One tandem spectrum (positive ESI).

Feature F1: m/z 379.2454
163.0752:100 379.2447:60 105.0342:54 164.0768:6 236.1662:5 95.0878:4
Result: No confident match or formula. Eluted at 6.6 min.

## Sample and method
Organism or sample type: Homo sapiens
Acquired on: maXis
Preparation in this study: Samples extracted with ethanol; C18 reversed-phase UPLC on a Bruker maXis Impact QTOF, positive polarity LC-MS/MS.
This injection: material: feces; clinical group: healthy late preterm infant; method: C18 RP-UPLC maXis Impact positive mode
